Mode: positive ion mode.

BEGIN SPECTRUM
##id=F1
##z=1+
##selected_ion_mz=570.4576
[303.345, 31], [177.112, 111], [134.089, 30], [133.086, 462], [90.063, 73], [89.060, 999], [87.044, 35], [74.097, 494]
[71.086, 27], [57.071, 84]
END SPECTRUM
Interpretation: Ion formula probably C29H64NO9+. Confidence 0.83. Eluted at 627 s.

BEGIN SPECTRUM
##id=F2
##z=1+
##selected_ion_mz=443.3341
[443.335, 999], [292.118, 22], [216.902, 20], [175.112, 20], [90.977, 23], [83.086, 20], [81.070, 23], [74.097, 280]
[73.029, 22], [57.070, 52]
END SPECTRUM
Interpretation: Ion formula probably C23H48NaO6+. Eluted at 628 s.

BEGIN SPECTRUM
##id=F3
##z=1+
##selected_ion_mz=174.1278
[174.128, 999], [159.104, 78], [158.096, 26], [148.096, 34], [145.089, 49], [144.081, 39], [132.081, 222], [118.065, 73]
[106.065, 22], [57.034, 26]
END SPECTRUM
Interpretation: Neutral losses: C3H6 to 132.081, C4H8 to 118.065, C5H8 to 106.065. Assigned ions: 158.096 C11H12N+, 144.081 C10H10N+, 132.081 C9H10N+, 118.065 C8H8N+. [M+H]+ of C12H15N, probably 2,2,4-Trimethyl-1,2-dihydroquinoline, CC1=CC(C)(C)Nc2ccccc21. Class: Quinolines and derivatives. Confidence 0.84. Eluted at 628 s.
Candidates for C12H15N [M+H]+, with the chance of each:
- 2,2,4-Trimethyl-1,2-dihydroquinoline, CC1=CC(C)(C)Nc2ccccc21 84%
- other 16%

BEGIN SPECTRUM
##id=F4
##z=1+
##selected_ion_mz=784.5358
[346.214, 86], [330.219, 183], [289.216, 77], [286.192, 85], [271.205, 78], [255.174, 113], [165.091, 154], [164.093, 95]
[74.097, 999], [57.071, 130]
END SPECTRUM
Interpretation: By mass alone: 164.093 C7H10N5+. Eluted at 629 s.

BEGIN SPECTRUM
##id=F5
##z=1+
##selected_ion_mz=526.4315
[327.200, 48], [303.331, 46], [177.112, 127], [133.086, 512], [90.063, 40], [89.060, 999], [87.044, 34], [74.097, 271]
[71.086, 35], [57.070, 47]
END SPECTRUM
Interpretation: Ion formula probably C27H60NO8+. Confidence 0.62. Eluted at 631 s.

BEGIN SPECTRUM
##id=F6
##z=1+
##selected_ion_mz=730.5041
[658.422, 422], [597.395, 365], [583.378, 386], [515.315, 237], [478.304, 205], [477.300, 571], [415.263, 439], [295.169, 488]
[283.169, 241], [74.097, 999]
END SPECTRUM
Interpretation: Unknown. Eluted at 631 s.

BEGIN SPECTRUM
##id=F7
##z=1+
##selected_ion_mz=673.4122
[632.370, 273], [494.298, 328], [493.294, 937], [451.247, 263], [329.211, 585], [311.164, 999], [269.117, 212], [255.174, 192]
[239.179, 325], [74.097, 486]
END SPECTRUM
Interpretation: Not annotated. Eluted at 632 s.

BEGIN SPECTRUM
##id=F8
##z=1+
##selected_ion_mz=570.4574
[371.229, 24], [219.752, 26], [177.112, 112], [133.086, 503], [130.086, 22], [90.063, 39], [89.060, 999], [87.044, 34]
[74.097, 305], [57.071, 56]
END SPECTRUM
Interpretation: Ion formula probably C29H64NO9+. Confidence 0.83. Eluted at 633 s.

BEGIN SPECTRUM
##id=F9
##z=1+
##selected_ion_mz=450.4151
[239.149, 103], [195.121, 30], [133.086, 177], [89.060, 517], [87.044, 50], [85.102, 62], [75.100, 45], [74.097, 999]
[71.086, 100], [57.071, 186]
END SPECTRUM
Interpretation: Ion formula probably C25H56NO5+. Confidence 0.66. Eluted at 634 s.

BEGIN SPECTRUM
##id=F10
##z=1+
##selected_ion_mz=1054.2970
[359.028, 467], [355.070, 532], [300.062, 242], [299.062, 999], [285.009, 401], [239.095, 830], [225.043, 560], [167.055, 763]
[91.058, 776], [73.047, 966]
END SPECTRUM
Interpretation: Reads as siloxane background ion. Confidence 0.95. Eluted at 636 s.

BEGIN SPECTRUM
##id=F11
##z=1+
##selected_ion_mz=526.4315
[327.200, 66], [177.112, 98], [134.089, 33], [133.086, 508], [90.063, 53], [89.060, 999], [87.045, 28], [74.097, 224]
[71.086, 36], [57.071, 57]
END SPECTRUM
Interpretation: Ion formula probably C27H60NO8+. Confidence 0.62. Eluted at 636 s.

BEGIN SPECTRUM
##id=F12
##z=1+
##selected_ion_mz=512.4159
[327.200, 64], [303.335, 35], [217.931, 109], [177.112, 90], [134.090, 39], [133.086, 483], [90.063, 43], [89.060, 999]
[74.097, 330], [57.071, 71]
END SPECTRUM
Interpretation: Ion formula probably C26H58NO8+. Confidence 0.89. Eluted at 638 s.

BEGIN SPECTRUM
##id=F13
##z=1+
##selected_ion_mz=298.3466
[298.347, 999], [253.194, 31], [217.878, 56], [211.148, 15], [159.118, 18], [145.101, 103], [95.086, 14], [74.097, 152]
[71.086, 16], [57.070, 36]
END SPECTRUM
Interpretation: Composition C20H44N+; not identified further. Eluted at 639 s.

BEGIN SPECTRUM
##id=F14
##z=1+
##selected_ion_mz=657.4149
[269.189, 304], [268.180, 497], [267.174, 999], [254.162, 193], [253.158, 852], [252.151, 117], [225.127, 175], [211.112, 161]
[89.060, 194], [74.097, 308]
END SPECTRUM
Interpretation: C42H57O6+; most likely C42H56O6 as [M+H]+. No structure assigned. This scan alone may not settle the call. Confidence 0.90. Eluted at 640 s.
Candidates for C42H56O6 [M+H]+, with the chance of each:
- Hispidanin B, C=C1CCC2C(C)(C)CCCC2(C(=O)O)C1CC1C(C)=CCCC12C(=O)Oc1ccc3c(c12)C(OC(C)=O)CC1C(C)(C)CCCC31C 15%
- CC(=O)OC1CC2C(C)(C)CCCC2(C)c2ccc3c(c21)C1(CCC=C(C)C1CC1C2(C)CCC4C(C)(C)CCCC41C(=O)O2)C(=O)O3 4%
- other 81%

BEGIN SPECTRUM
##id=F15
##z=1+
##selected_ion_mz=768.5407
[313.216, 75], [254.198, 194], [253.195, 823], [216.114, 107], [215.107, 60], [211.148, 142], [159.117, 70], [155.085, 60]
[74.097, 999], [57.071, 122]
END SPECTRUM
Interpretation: By mass alone: 159.117 C12H15+, 155.085 C12H11+. Eluted at 640 s.

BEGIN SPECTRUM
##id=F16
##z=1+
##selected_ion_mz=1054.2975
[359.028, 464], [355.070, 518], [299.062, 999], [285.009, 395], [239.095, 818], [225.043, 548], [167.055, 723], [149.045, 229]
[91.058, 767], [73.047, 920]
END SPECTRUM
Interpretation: Reads as siloxane background ion. Confidence 0.95. Eluted at 642 s.

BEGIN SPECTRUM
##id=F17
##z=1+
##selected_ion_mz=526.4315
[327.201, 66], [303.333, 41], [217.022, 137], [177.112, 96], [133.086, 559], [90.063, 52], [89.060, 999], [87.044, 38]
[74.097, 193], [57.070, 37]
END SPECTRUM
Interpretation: Ion formula probably C27H60NO8+. Class: Organooxygen compounds. Confidence 0.62. Eluted at 643 s.
Candidates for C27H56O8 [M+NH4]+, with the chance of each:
- CCCCCCCCCCCCCOCCOCCOCCOCCOCCOCCOCCO 24%
- CC(C)CCCCCCCCCCOCCOCCOCCOCCOCCOCCOCCO 3%
- CCCCCCCCCCCC(C)OCCOCCOCCOCCOCCOCCOCCO (in silico) 3%
- other 70%

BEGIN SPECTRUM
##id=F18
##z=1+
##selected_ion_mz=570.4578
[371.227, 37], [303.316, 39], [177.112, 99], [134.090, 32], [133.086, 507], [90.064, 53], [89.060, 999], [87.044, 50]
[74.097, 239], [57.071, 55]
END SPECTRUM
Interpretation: Ion formula probably C29H64NO9+. Class: Organooxygen compounds. Confidence 0.83. Eluted at 643 s.

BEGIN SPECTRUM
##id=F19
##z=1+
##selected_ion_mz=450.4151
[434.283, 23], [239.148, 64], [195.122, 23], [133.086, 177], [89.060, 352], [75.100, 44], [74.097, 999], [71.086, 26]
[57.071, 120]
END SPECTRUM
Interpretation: Ion formula probably C25H56NO5+. Confidence 0.66. Eluted at 645 s.

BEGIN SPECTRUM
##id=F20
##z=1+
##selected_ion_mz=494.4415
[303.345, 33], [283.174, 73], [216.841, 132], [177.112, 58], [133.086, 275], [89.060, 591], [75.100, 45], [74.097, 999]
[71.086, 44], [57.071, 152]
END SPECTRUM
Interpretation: Ion formula probably C27H60NO6+. Confidence 0.81. Eluted at 645 s.

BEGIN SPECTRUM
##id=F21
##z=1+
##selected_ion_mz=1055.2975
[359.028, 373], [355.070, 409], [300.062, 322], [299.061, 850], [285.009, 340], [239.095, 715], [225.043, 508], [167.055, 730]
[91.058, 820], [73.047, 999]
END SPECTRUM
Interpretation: Reads as siloxane background ion. Confidence 0.95. Eluted at 648 s.

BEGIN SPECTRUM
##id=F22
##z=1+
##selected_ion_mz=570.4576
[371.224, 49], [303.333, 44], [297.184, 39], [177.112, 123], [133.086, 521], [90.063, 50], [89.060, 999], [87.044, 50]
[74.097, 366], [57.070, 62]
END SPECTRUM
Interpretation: Ion formula probably C29H64NO9+. Class: Organooxygen compounds. Confidence 0.83. Eluted at 649 s.

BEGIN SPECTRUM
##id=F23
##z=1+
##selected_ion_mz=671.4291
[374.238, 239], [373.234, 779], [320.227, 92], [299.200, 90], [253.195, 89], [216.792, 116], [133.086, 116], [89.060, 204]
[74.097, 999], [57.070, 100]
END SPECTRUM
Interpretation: By mass alone: 89.060 C4H9O2+, 74.097 C4H12N+. Eluted at 649 s.

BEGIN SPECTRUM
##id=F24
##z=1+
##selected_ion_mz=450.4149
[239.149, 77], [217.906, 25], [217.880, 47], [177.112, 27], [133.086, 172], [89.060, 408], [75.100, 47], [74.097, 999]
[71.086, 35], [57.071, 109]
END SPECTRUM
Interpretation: Ion formula probably C25H56NO5+. Confidence 0.66. Eluted at 651 s.

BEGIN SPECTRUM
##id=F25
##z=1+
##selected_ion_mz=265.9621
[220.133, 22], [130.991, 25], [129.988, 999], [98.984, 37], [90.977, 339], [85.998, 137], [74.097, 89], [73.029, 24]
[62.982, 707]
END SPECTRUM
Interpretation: Reads as inorganic or metal-containing ion. Confidence 0.80. Eluted at 651 s.

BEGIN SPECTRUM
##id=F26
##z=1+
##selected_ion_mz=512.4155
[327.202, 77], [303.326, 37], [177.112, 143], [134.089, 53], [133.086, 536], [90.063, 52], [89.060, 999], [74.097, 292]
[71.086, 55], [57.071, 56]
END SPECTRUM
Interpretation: Fragment formulas: 327.202 C14H31O8+, 177.112 C8H17O4+, 89.060 C4H9O2+, 57.071 C4H9+. Ion formula probably C26H58NO8+. Class: Organooxygen compounds. Confidence 0.89. Eluted at 651 s.

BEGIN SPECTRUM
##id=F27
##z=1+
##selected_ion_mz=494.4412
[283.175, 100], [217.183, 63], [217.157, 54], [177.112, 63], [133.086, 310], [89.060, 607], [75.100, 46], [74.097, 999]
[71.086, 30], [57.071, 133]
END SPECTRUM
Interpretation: Ion formula probably C27H60NO6+. Confidence 0.81. Eluted at 651 s.

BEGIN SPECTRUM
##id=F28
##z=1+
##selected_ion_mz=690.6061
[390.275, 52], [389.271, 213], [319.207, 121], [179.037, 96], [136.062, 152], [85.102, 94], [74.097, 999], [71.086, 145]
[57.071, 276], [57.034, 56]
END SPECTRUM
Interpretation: By mass alone: 136.062 C5H6N5+, 85.102 C6H13+, 74.097 C4H12N+. Eluted at 652 s.

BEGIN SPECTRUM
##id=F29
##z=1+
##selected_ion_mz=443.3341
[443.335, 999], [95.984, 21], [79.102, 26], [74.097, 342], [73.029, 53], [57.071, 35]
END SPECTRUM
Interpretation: Composition C23H48NaO6+; not identified further. Another ion of the same compound would help confirm this. Eluted at 652 s.

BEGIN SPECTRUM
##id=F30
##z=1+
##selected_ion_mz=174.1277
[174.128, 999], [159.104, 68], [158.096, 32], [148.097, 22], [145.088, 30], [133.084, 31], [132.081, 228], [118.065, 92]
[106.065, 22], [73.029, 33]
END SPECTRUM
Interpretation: Neutral losses: C3H6 to 132.081, C4H8 to 118.065. [M+H]+ of C12H15N, probably 2,2,4-Trimethyl-1,2-dihydroquinoline, CC1=CC(C)(C)Nc2ccccc21. Confidence 0.73. Eluted at 653 s.
Candidates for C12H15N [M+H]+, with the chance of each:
- 2,2,4-Trimethyl-1,2-dihydroquinoline, CC1=CC(C)(C)Nc2ccccc21 73%
- other 27%

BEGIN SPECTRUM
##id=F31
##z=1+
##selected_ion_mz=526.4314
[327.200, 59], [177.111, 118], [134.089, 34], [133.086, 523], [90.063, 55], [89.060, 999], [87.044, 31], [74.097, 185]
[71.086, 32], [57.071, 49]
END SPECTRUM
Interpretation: Ion formula probably C27H60NO8+. Class: Organooxygen compounds. Confidence 0.62. Eluted at 654 s.
Candidates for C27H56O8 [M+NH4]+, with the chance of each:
- CCCCCCCCCCCCCOCCOCCOCCOCCOCCOCCOCCO 24%
- CC(C)CCCCCCCCCCOCCOCCOCCOCCOCCOCCOCCO 3%
- CCCCCCCCCCCC(C)OCCOCCOCCOCCOCCOCCOCCO (in silico) 3%
- other 70%

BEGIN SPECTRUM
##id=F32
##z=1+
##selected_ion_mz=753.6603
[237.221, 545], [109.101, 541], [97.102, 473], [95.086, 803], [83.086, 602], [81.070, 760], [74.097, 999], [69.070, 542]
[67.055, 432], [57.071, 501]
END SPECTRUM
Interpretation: By mass alone: 109.101 C8H13+, 97.102 C7H13+, 95.086 C7H11+, 83.086 C6H11+, 81.070 C6H9+, 74.097 C4H12N+, 69.070 C5H9+. Eluted at 656 s.

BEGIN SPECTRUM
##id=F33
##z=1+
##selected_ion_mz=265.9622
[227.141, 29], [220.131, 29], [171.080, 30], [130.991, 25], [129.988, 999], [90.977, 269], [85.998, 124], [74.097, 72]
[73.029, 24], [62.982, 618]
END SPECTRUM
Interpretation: Reads as inorganic or metal-containing ion. Confidence 0.80. Eluted at 656 s.

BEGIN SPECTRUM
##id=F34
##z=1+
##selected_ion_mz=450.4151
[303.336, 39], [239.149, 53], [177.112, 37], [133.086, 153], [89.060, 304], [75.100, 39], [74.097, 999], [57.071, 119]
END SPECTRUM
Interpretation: Ion formula probably C25H56NO5+. Confidence 0.66. Eluted at 656 s.

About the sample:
Source given for the study: environmental samples
Instrument: Q Exactive HF
Preparation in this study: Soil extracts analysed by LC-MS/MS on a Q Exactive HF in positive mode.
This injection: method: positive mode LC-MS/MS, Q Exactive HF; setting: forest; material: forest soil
Data set: Tuebingen Forest Soil Meta-Metabolome
Repository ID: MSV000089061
